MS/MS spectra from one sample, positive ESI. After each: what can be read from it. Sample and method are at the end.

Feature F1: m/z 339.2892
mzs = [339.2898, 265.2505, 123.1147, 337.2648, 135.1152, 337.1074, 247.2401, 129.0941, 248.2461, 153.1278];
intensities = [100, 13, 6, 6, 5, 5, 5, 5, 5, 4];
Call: The ion is C21H39O3+. This scan alone may not settle the call. Retention time: 9.3 min.

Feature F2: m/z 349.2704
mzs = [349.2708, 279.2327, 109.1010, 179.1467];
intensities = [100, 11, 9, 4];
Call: Best ion formula, uncertain: C20H38NaO3+. Another ion of the same compound would help confirm this. Retention time: 9.4 min.
Peak assignments: 349.2708 = C20H38NaO3+ precursor; 279.2327 = C18H31O2+ (C2H7NaO lost); 109.1010 = C8H13+

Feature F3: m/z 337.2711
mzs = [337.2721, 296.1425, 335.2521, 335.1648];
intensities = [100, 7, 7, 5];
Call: Best ion formula, uncertain: C21H37O3+. This scan alone may not settle the call. Retention time: 9.5 min.

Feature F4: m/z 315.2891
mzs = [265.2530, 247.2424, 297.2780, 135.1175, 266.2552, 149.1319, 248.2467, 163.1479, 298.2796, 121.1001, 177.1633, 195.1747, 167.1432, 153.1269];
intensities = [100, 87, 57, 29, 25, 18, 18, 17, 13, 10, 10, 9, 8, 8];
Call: Tentatively methyl 11-hydroxyoctadecanoate, CCCCCCCC(O)CCCCCCCCCC(=O)OC or a related isomer (C19H38O3, [M+H]+). Likely class: Fatty Acyls. Retention time: 9.5 min.
Ranked candidates for C19H38O3 [M+H]+: methyl 10-hydroxyoctadecanoate, CCCCCCCCC(O)CCCCCCCCC(=O)OC: 0.15; methyl 11-hydroxyoctadecanoate, CCCCCCCC(O)CCCCCCCCCC(=O)OC: 0.11; Methyl 12-hydroxyoctadecanoate, CCCCCCC(O)CCCCCCCCCCC(=O)OC: 0.09; methyl 13-hydroxyoctadecanoate, CCCCCC(O)CCCCCCCCCCCC(=O)OC: 0.09; methyl (9R)-9-hydroxyoctadecanoate, CCCCCCCCCC(O)CCCCCCCC(=O)OC: 0.09; other: 0.47
Peak assignments: 297.2780 = C19H37O2+ (H2O lost); 265.2530 = C18H33O+ (CH6O2 lost); 247.2424 = C18H31+ (CH8O3 lost); 167.1432 = C11H19O+; 163.1479 = C12H19+; 153.1269 = C10H17O+; 149.1319 = C11H17+; 135.1175 = C10H15+; 121.1001 = C9H13+

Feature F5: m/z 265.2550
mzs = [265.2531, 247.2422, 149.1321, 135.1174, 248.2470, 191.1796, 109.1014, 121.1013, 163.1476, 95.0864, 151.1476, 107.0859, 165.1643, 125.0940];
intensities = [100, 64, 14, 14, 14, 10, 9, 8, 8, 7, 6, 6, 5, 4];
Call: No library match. No formula scored well. Small ions: 165.1643 C12H21+, 135.1174 C10H15+, 107.0859 C8H11+, 95.0864 C7H11+. Retention time: 9.5 min.

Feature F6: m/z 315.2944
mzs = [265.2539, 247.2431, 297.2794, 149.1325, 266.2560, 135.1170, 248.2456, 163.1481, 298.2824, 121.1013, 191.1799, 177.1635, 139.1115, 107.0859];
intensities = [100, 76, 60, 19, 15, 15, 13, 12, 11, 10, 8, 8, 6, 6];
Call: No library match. No formula scored well. Small ions: 107.0859 C8H11+. Retention time: 9.6 min.

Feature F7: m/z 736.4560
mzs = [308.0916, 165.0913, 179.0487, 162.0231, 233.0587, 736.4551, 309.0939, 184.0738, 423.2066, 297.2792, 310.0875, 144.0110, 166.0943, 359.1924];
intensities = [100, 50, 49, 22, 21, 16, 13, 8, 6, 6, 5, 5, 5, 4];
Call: Ion C39H66N3O8S+, likely [M+H]+ of C39H65N3O8S; structure open. Retention time: 9.6 min.
Peak assignments: 736.4551 = C39H66N3O8S+ precursor; 423.2066 = C19H35O8S+; 297.2792 = C19H37O2+; 184.0738 = C4H14N3O3S+; 165.0913 = C10H13O2+; 144.0110 = C5H6NO2S+

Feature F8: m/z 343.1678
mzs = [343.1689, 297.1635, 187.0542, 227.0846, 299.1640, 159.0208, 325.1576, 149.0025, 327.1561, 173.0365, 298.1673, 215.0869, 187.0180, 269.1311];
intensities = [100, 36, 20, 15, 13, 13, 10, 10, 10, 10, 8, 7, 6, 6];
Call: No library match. No formula scored well. Precursor loses H2O to 325.1576, CH2O2 to 297.1635. Retention time: 9.6 min.

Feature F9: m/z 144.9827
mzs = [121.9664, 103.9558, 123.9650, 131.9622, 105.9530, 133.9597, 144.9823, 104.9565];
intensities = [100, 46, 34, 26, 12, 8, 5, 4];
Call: Likely inorganic or metal-containing ion. Retention time: 9.7 min.

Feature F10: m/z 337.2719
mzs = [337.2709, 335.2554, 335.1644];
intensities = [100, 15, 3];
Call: Best ion formula, uncertain: C21H37O3+. This scan alone may not settle the call. Retention time: 9.7 min.

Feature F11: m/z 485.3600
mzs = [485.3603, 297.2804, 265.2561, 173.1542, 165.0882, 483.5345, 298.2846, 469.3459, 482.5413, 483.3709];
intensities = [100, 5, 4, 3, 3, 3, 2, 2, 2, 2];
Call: Ion C29H50NaO4+, likely [M+Na]+ of C29H50O4; structure open. Likely class: Prenol lipids. Another ion of the same compound would help confirm this. Retention time: 9.7 min.
Peak assignments: 485.3603 = C29H50NaO4+ precursor; 297.2804 = C19H37O2+; 173.1542 = C10H21O2+; 165.0882 = C8H14NaO2+

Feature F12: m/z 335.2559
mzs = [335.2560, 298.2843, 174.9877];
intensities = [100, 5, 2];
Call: The ion is C19H36NaO3+. Another ion of the same compound would help confirm this. Retention time: 9.7 min.

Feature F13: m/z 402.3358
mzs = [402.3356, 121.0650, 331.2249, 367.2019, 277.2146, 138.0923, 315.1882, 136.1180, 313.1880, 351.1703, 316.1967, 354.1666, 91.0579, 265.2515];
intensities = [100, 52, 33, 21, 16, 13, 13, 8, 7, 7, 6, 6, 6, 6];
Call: Tentatively the lipid FA 18:1 amide of tyramine (C26H43NO2, [M+H]+). Retention time: 9.7 min.

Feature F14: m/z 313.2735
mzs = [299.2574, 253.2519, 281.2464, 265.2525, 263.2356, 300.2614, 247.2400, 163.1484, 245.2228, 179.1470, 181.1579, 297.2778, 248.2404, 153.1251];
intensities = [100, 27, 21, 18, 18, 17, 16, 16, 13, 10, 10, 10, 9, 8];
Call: Ion C19H37O3+, likely [M+H]+ of C19H36O3; structure open. Likely class: Fatty Acyls. Retention time: 9.7 min.
Ranked candidates for C19H36O3 [M+H]+: Methyl 10-oxooctadecanoate, CCCCCCCCC(=O)CCCCCCCCC(=O)OC: 0.44; other: 0.56
Peak assignments: 299.2574 = C18H35O3+ (CH2 lost); 281.2464 = C18H33O2+ (CH4O lost); 265.2525 = C18H33O+ (CH4O2 lost); 263.2356 = C18H31O+ (CH6O2 lost); 253.2519 = C17H33O+ (C2H4O2 lost); 181.1579 = C12H21O+; 163.1484 = C12H19+

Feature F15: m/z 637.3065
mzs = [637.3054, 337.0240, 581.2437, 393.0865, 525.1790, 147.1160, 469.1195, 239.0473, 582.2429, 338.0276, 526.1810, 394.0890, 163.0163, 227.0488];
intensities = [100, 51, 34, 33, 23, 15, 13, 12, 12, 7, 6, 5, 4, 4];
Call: Best ion formula, uncertain: C33H51O8P2+. Retention time: 9.8 min.
Ranked candidates for C33H50O8P2 [M+H]+: CC(C)(C)c1ccc(OP2(=O)OCC3(CO2)COP(=O)(Oc2ccc(C(C)(C)C)cc2C(C)(C)C)OC3)c(C(C)(C)C)c1: 0.47; other: 0.53
Peak assignments: 637.3054 = C33H51O8P2+ precursor; 581.2437 = C29H43O8P2+ (C4H8 lost); 525.1790 = C25H35O8P2+; 469.1195 = C21H27O8P2+; 393.0865 = C15H23O8P2+; 163.0163 = C5H8O4P+; 147.1160 = C11H15+

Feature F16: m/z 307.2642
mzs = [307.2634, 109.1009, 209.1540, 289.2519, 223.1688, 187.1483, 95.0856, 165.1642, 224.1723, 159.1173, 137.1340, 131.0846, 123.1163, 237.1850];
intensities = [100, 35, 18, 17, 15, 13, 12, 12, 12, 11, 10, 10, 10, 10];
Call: Probably FA 20:3, C20H34O2, as [M+H]+. Retention time: 9.8 min.
Peak assignments: 307.2634 = C20H35O2+ precursor; 289.2519 = C20H33O+ (H2O lost); 237.1850 = C15H25O2+ (C5H10 lost); 223.1688 = C14H23O2+ (C6H12 lost); 209.1540 = C13H21O2+ (C7H14 lost); 165.1642 = C12H21+; 159.1173 = C12H15+; 131.0846 = C10H11+; 123.1163 = C9H15+; 109.1009 = C8H13+; 95.0856 = C7H11+

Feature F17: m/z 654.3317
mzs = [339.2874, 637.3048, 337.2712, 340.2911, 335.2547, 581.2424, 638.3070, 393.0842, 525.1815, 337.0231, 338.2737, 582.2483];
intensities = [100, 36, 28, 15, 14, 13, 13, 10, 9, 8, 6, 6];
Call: Best ion formula, uncertain: C33H54NO8P2+. Retention time: 9.8 min.
Ranked candidates for C33H50O8P2 [M+NH4]+: CC(C)(C)c1ccc(OP2(=O)OCC3(CO2)COP(=O)(Oc2ccc(C(C)(C)C)cc2C(C)(C)C)OC3)c(C(C)(C)C)c1: 0.27; CC(C)(C)c1cccc(C(C)(C)C)c1OP1(=O)OCC2(CO1)COP(=O)(Oc1c(C(C)(C)C)cccc1C(C)(C)C)OC2 (in silico): 0.03; other: 0.70
Peak assignments: 637.3048 = C33H51O8P2+ (NH3 lost); 581.2424 = C29H43O8P2+ (C4H11N lost); 525.1815 = C25H35O8P2+; 393.0842 = C15H23O8P2+; 339.2874 = C21H39O3+; 337.2712 = C21H37O3+; 337.0231 = C11H15O8P2+

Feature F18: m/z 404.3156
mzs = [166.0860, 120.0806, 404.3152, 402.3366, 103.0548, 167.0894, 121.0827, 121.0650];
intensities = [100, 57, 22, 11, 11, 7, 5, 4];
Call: Likely Phe-C16:0, CCCCCCCCCCCCCCCC(=O)NC(Cc1ccccc1)C(=O)O or a close isomer (C25H41NO3, [M+H]+). Likely class: Carboxylic acids and derivatives. Retention time: 9.8 min.
Ranked candidates for C25H41NO3 [M+H]+: Phe-C16:0, CCCCCCCCCCCCCCCC(=O)NC(Cc1ccccc1)C(=O)O: 0.88; other: 0.12
Peak assignments: 404.3152 = C25H42NO3+ precursor; 166.0860 = C9H12NO2+; 121.0650 = C8H9O+; 120.0806 = C8H10N+; 103.0548 = C8H7+

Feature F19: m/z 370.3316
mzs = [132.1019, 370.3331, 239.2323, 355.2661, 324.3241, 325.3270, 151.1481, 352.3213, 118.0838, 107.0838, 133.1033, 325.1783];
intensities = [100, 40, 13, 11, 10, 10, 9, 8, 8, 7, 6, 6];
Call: The ion is C22H44NO3+. This scan alone may not settle the call. Retention time: 9.9 min.
Peak assignments: 370.3331 = C22H44NO3+ precursor; 352.3213 = C22H42NO2+ (H2O lost); 324.3241 = C21H42NO+ (CH2O2 lost); 151.1481 = C11H19+; 132.1019 = C6H14NO2+

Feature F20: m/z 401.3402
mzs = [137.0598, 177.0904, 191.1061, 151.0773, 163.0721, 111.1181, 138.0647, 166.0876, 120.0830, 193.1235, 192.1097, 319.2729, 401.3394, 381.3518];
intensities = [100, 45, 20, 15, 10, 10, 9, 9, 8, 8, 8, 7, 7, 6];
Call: Ion C27H45O2+, likely [M+H]+ of C27H44O2; structure open. Likely class: Prenol lipids. This scan alone may not settle the call. Retention time: 9.9 min.
Ranked candidates for C27H44O2 [M+H]+: CC(=CCCC(C)CCCC1(C)CCc2cc(O)cc(C)c2O1)CCCC(C)C: 0.30; other: 0.70
Peak assignments: 401.3394 = C27H45O2+ precursor; 193.1235 = C12H17O2+; 191.1061 = C12H15O2+; 177.0904 = C11H13O2+; 137.0598 = C8H9O2+

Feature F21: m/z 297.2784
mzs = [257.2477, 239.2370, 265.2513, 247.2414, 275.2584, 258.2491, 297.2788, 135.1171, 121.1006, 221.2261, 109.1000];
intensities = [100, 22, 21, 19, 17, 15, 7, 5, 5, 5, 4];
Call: Tentatively the lipid FA 18:1 methyl ester (C19H36O2, [M+H]+). Retention time: 9.9 min.
Peak assignments: 297.2788 = C19H37O2+ precursor; 265.2513 = C18H33O+ (CH4O lost); 257.2477 = C16H33O2+ (C3H4 lost); 247.2414 = C18H31+ (CH6O2 lost); 239.2370 = C16H31O+ (C3H6O lost); 221.2261 = C16H29+ (C3H8O2 lost); 135.1171 = C10H15+; 121.1006 = C9H13+; 109.1000 = C8H13+

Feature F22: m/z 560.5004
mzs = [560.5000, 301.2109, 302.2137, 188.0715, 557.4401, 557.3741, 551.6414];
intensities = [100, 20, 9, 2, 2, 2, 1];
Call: The ion is C34H67NNaO3+. Another ion of the same compound would help confirm this. Retention time: 10.0 min.

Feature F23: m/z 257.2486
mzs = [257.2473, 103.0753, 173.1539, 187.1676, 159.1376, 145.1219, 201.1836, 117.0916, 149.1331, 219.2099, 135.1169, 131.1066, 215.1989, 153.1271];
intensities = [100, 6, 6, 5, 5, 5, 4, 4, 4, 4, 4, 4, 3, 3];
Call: Best ion formula, uncertain: C16H33O2+. Retention time: 10.0 min.
Peak assignments: 257.2473 = C16H33O2+ precursor; 215.1989 = C13H27O2+ (C3H6 lost); 201.1836 = C12H25O2+ (C4H8 lost); 173.1539 = C10H21O2+ (C6H12 lost); 159.1376 = C9H19O2+ (C7H14 lost); 145.1219 = C8H17O2+; 135.1169 = C10H15+; 131.1066 = C7H15O2+; 117.0916 = C6H13O2+; 103.0753 = C5H11O2+

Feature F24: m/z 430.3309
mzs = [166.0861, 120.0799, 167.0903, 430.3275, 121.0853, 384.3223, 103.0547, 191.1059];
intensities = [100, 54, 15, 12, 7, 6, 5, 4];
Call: Tentatively the lipid FA 18:1 amide of phenylalanine (C27H43NO3, [M+H]+). Retention time: 10.0 min.
Peak assignments: 430.3275 = C27H44NO3+ precursor; 191.1059 = C12H15O2+; 166.0861 = C9H12NO2+; 120.0799 = C8H10N+; 103.0547 = C8H7+

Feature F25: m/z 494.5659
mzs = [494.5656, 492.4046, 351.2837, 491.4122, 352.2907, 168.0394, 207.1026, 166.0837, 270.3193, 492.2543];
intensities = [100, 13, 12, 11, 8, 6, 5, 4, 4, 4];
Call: Best ion formula, uncertain: C34H72N+. This scan alone may not settle the call. Retention time: 10.0 min.

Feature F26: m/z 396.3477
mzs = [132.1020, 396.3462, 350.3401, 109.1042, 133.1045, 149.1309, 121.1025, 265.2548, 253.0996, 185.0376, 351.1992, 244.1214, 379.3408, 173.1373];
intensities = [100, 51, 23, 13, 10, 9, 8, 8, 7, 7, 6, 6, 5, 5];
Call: Best ion formula, uncertain: C24H46NO3+. This scan alone may not settle the call. Retention time: 10.1 min.
Peak assignments: 396.3462 = C24H46NO3+ precursor; 350.3401 = C23H44NO+ (CH2O2 lost); 132.1020 = C6H14NO2+

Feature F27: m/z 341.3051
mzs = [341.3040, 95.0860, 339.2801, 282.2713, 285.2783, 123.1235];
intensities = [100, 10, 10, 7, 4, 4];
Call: Best ion formula, uncertain: C21H41O3+. Retention time: 10.1 min.

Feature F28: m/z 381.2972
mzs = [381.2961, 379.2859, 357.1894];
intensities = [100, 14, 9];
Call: Best ion formula, uncertain: C21H42NaO4+. This scan alone may not settle the call. Retention time: 10.1 min.

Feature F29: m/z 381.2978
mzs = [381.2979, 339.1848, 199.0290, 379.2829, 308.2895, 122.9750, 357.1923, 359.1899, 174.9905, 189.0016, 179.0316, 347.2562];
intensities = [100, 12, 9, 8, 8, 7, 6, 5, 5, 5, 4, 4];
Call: Best ion formula, uncertain: C21H42NaO4+. This scan alone may not settle the call. Retention time: 10.1 min.

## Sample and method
Organism or sample type: Homo sapiens
Acquired on: maXis
Study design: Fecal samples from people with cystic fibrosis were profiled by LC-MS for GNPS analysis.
Material: feces
Clinical group: cystic fibrosis
Data set: CF Fecal study
Keywords: cystic fibrosis, fecal
